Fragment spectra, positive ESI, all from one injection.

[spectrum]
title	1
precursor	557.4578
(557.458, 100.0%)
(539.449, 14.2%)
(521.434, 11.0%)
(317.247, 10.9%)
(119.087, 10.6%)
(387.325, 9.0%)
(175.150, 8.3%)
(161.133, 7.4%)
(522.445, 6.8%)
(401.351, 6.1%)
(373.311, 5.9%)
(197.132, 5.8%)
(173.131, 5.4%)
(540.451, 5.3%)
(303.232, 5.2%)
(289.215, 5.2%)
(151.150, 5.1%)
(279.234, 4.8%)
Best ion formula, uncertain: C36H61O4+. A better scan would help confirm this. Retention 426 s.

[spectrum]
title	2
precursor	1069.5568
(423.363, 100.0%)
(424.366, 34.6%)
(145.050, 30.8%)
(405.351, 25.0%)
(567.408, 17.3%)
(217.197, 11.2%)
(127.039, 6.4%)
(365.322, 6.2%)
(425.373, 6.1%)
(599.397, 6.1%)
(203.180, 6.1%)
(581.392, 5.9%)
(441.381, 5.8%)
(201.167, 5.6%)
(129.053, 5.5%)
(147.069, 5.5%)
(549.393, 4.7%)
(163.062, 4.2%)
[M+H]+ of C54H84O21; probably Soyasaponin bg, CC1=C(O)C(=O)CC(OC2CC(C)(C)CC3C4=CCC5C6(C)CCC(OC7OC(C(=O)O)C(O)C(O)C7OC7OC(CO)C(O)C(O)C7OC7OC(C)C(O)C(O)C7O)C(C)(CO)C6CCC5(C)C4(C)CCC23C)O1 or a near isomer. Estimated probability 0.71. Retention 367 s.
Candidates for C54H84O21 [M+H]+, with the chance of each: Soyasaponin bg, CC1=C(O)C(=O)CC(OC2CC(C)(C)CC3C4=CCC5C6(C)CCC(OC7OC(C(=O)O)C(O)C(O)C7OC7OC(CO)C(O)C(O)C7OC7OC(C)C(O)C(O)C7O)C(C)(CO)C6CCC5(C)C4(C)CCC23C)O1, p=71%; none of these, p=29%
Fragment ions: 127.039 C6H7O3+; 145.050 C6H9O4+; 163.062 C6H11O5+; 203.180 C15H23+; 217.197 C16H25+; 365.322 C27H41+; 405.351 C30H45+; 423.363 C30H47O+; 599.397 C36H55O7+

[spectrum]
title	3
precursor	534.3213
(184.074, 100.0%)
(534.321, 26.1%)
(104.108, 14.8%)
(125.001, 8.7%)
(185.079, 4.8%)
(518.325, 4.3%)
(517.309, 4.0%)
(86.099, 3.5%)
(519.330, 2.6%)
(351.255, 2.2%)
A weak lead: PC 18:2, C26H48NO8P, [M+H]+. Estimated probability 0.63. Retention 357 s.
Fragment ions: 104.108 C5H14NO+; 125.001 C2H6O4P+; 184.074 C5H15NO4P+; 534.321 precursor

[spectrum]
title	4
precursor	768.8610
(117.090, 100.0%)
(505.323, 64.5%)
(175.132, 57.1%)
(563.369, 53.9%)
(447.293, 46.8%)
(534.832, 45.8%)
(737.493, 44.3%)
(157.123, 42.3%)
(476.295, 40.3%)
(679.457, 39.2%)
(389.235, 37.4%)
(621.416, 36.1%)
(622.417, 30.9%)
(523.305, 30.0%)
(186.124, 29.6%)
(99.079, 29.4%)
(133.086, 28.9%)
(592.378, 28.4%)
Unknown. Retention 670 s.

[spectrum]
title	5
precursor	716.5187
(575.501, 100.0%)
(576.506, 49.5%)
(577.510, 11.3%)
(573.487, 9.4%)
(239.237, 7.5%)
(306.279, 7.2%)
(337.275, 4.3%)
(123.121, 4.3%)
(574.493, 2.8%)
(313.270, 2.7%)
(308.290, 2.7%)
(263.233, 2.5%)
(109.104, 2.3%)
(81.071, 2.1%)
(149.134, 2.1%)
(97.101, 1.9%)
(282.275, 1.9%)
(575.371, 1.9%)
Best ion formula, uncertain: C39H73NO8P+. What was isolated is the M+2 isotope of that ion. Estimated probability 0.67. Retention 570 s.

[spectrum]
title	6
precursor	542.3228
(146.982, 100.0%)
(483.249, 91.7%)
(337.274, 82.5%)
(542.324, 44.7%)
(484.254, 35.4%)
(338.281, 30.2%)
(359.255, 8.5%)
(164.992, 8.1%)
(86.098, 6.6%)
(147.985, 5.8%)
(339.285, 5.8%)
Ion C26H50NNaO7P+, likely [M+Na]+ of C26H50NO7P; structure open. Likely class: Glycerophospholipids. Estimated probability 1.00. Retention 403 s.
Fragment ions: 86.098 C5H12N+; 146.982 C2H5NaO4P+; 483.249 C23H41NaO7P+ (loss of C3H9N); 542.324 precursor

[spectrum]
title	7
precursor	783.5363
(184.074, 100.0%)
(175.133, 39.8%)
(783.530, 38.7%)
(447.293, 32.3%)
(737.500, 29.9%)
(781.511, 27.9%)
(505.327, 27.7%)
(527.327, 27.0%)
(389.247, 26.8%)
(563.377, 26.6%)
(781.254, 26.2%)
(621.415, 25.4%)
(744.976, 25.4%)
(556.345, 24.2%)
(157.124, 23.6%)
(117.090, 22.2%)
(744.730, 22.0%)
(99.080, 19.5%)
By mass alone: 157.124 C9H17O2+. Retention 669 s.

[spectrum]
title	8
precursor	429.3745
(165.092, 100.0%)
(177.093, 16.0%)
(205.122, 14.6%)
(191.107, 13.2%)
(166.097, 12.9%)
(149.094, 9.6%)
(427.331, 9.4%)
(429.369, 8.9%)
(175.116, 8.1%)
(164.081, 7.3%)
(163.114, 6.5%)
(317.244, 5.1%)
Ion formula C29H49O2+; adduct and structure open. Likely class: Prenol lipids. A better scan would help confirm this. Estimated probability 0.94. Retention 560 s.
Candidates for C29H48O2 [M+H]+, with the chance of each: C=C(C)CCCC(C)CCCC(C)CCCC1(C)CCc2c(C)c(O)c(C)c(C)c2O1, p=30%; C=C(C)C(CCC(C)CCCC(C)C)CCC1(C)CCc2c(C)c(O)c(C)c(C)c2O1, p=3%; none of these, p=67%
Fragment ions: 165.092 C10H13O2+; 191.107 C12H15O2+

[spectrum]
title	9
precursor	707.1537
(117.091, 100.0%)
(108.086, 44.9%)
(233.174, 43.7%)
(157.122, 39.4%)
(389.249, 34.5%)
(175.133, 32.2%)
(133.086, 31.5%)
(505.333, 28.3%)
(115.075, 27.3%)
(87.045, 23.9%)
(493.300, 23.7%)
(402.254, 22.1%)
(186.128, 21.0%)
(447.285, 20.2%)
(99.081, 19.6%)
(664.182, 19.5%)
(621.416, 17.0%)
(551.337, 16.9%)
By mass alone: 99.081 C6H11O+, 87.045 C4H7O2+. Retention 661 s.

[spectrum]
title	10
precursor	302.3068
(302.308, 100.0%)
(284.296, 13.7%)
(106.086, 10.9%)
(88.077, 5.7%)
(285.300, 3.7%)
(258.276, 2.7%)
Ion formula C18H40NO2+; adduct and structure open. Estimated probability 1.00. Retention 386 s.
Candidates, with the chance of each: stearic acid, CCCCCCCCCCCCCCCCCC(=O)O as [M+NH4]+, p=30%; 2,2'-(Tetradecylimino)diethanol, CCCCCCCCCCCCCCN(CCO)CCO as [M+H]+, p=6%; none of these, p=64%
Fragment ions: 88.077 C4H10NO+; 106.086 C4H12NO2+; 284.296 C18H38NO+ (loss of H2O); 302.308 precursor

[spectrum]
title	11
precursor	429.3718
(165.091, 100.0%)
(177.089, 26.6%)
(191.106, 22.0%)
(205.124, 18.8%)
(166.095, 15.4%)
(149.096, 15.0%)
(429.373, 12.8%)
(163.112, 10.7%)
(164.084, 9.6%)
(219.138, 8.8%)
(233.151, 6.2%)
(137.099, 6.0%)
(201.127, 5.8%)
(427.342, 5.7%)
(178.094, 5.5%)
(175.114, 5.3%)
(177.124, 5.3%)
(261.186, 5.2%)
Ion formula C29H49O2+; adduct and structure open. Likely class: Prenol lipids. A better scan would help confirm this. Estimated probability 0.92. Retention 576 s.
Candidates for C29H48O2 [M+H]+, with the chance of each: C=C(C)CCCC(C)CCCC(C)CCCC1(C)CCc2c(C)c(O)c(C)c(C)c2O1, p=30%; C=C(C)C(CCC(C)CCCC(C)C)CCC1(C)CCc2c(C)c(O)c(C)c(C)c2O1, p=3%; none of these, p=67%
Fragment ions: 163.112 C11H15O+; 165.091 C10H13O2+; 205.124 C13H17O2+; 219.138 C14H19O2+; 261.186 C17H25O2+; 429.373 precursor

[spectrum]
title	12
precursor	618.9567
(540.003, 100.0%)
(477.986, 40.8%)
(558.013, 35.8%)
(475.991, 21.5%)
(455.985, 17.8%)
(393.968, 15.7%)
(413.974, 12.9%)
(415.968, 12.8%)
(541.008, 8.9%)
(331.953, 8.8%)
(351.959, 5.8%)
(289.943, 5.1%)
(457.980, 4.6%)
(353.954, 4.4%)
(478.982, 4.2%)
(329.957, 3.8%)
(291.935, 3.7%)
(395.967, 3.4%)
Reads as inorganic or metal-containing ion. Estimated probability 0.80. Retention 589 s.

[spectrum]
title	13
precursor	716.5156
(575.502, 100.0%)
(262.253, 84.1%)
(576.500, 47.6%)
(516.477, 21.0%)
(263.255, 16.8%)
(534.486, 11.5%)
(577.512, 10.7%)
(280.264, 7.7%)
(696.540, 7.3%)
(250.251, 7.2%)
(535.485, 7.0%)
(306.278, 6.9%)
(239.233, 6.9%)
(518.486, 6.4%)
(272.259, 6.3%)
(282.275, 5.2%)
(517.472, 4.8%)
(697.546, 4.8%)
Best ion formula, uncertain: C39H73NO8P+. What was isolated is the M+2 isotope of that ion. Estimated probability 0.65. Retention 595 s.

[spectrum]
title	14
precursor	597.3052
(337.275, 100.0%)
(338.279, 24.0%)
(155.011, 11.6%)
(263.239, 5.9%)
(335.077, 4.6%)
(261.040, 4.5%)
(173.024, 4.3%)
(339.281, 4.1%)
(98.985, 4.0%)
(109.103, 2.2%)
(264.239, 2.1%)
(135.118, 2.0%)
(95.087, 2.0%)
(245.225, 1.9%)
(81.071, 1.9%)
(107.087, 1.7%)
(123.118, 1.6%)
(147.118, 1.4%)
A weak lead: LPI 18:2, C27H49O12P, [M+H]+. Estimated probability 0.67. Retention 393 s.
Fragment ions: 98.985 H4O4P+; 155.011 C3H8O5P+; 263.239 C18H31O+; 335.077 C9H20O11P+; 337.275 C21H37O3+

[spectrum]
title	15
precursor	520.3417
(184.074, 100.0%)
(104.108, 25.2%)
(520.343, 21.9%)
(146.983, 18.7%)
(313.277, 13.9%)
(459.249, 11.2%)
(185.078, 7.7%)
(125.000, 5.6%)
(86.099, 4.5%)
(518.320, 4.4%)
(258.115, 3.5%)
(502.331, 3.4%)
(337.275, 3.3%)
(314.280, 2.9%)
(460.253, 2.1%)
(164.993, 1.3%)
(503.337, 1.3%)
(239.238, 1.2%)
A weak lead: LPC 18:2, C26H50NO7P, [M+H]+. Estimated probability 0.54. Retention 414 s.
Fragment ions: 104.108 C5H14NO+; 125.000 C2H6O4P+; 184.074 C5H15NO4P+; 313.277 C19H37O3+; 520.343 precursor

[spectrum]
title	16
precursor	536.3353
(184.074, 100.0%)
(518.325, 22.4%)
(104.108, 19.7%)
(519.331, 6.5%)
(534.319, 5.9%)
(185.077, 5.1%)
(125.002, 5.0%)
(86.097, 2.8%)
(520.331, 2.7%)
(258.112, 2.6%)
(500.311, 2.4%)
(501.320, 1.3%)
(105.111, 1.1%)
Ion C26H51NO8P+, likely [M+H]+ of C26H50NO8P; structure open. Likely class: Glycerophospholipids. Estimated probability 0.80. Retention 355 s.
Fragment ions: 104.108 C5H14NO+; 184.074 C5H15NO4P+; 518.325 C26H49NO7P+ (loss of H2O)

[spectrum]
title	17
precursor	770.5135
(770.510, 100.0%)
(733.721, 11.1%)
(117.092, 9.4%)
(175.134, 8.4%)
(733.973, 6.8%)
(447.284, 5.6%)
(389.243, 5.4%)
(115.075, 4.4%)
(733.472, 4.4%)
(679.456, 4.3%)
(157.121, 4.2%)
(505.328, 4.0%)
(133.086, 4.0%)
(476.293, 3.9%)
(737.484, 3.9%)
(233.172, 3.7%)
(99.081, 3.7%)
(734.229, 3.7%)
Best ion formula, uncertain: C43H74NNaO7P+. Another ion of the same compound would help confirm this. Retention 668 s.

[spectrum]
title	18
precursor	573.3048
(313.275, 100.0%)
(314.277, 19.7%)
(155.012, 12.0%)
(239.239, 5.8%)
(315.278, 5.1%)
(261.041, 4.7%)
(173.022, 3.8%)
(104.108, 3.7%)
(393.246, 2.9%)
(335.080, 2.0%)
Likely the lipid LPI 16:0 (C25H49O12P, [M+H]+). Estimated probability 0.90. Retention 408 s.
Fragment ions: 155.012 C3H8O5P+; 239.239 C16H31O+; 261.041 C13H9O6+; 313.275 C19H37O3+

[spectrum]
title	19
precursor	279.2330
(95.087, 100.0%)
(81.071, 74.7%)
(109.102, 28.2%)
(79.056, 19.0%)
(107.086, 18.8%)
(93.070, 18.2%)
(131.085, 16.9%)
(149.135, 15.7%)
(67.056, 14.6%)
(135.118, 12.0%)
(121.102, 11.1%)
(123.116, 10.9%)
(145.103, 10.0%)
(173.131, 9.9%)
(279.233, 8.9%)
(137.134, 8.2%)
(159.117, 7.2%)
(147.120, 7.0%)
Likely the lipid FA 18:3 (C18H30O2, [M+H]+). Estimated probability 0.81. Retention 422 s.
Fragment ions: 81.071 C6H9+; 93.070 C7H9+; 95.087 C7H11+; 107.086 C8H11+; 109.102 C8H13+; 121.102 C9H13+; 131.085 C10H11+; 135.118 C10H15+; 145.103 C11H13+; 279.233 precursor

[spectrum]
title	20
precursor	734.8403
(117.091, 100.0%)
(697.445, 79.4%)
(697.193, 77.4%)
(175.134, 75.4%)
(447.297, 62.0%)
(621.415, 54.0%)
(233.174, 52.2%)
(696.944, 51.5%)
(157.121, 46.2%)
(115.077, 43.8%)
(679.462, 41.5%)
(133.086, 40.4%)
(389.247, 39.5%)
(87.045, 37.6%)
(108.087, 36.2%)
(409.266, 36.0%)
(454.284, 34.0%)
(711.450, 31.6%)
By mass alone: 115.077 C6H11O2+, 87.045 C4H7O2+. Retention 659 s.

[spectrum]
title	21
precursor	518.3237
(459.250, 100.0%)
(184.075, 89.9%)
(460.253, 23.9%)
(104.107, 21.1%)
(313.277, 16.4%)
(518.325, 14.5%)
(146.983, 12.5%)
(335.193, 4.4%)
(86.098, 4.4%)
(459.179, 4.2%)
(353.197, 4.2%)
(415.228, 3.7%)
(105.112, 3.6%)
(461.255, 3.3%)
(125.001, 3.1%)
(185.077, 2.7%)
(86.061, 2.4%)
A weak lead: LPC 16:0, C24H50NO7P, [M+Na]+. Estimated probability 0.65. Retention 423 s.
Fragment ions: 104.107 C5H14NO+; 146.983 C2H5NaO4P+; 459.250 C21H41NaO7P+ (loss of C3H9N); 518.325 precursor

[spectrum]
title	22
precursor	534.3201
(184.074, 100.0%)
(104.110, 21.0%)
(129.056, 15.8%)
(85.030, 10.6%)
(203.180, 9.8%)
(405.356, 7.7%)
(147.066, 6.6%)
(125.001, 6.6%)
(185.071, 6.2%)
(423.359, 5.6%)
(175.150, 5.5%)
A weak lead: PC 18:2, C26H48NO8P, [M+H]+. Estimated probability 0.55. Retention 364 s.
Fragment ions: 125.001 C2H6O4P+; 147.066 C6H11O4+; 175.150 C13H19+; 184.074 C5H15NO4P+; 203.180 C15H23+

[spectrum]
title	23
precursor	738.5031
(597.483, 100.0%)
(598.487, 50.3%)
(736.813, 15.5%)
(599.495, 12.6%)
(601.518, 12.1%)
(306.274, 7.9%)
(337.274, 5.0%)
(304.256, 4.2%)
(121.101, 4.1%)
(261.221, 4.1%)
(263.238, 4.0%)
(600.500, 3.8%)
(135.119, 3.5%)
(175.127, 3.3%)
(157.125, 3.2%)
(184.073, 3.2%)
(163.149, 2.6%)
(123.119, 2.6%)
Best ion formula, uncertain: C39H74NNaO8P+. Another ion of the same compound would help confirm this. Retention 610 s.

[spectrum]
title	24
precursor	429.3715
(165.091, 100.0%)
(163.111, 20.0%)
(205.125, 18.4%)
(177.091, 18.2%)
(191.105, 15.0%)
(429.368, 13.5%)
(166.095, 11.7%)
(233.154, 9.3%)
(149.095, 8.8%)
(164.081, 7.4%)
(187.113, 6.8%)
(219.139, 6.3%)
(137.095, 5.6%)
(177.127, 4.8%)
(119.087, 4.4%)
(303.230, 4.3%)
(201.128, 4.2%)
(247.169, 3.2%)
Best ion formula, uncertain: C29H49O2+. A better scan would help confirm this. Retention 577 s.

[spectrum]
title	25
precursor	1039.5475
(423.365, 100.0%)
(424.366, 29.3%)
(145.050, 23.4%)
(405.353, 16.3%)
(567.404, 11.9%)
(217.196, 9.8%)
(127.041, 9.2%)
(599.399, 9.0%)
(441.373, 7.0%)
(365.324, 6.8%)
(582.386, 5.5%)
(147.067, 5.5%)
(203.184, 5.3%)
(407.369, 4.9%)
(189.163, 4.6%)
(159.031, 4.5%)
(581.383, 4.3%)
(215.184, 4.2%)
[M+H]+ of C53H82O20; probably 3-Rha(1-2)Ara(1-2)GluA-22-DDMP Soyasaponenol B (NMR), CC1=C(O)C(=O)CC(OC2CC(C)(C)CC3C4=CCC5C6(C)CCC(OC7OC(C(=O)O)C(O)C(O)C7OC7OCC(O)C(O)C7OC7OC(C)C(O)C(O)C7O)C(C)(CO)C6CCC5(C)C4(C)CCC23C)O1 or a near isomer. Likely class: Organooxygen compounds. Estimated probability 0.79. Retention 372 s.
Candidates for C53H82O20 [M+H]+, with the chance of each: 3-Rha(1-2)Ara(1-2)GluA-22-DDMP Soyasaponenol B (NMR), CC1=C(O)C(=O)CC(OC2CC(C)(C)CC3C4=CCC5C6(C)CCC(OC7OC(C(=O)O)C(O)C(O)C7OC7OCC(O)C(O)C7OC7OC(C)C(O)C(O)C7O)C(C)(CO)C6CCC5(C)C4(C)CCC23C)O1, p=79%; none of these, p=21%
Fragment ions: 145.050 C6H9O4+; 217.196 C16H25+; 365.324 C27H41+; 405.353 C30H45+; 407.369 C30H47+; 423.365 C30H47O+; 441.373 C30H49O2+; 599.399 C36H55O7+

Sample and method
Source given for the study: food metagenome
Mass spectrometer: maXis
Sample metadata: extract: ethanol-water (19:1); method: C18 reverse phase UHPLC, ESI positive, Bruker maXis impact HD; setting: solid material, frozen; material: Nutritional_drink_mix_or_meal_replacement_powder_NFS; food category: food_source_plant
Data set: GFOP - Food - Beverage - Data set 1
Tags: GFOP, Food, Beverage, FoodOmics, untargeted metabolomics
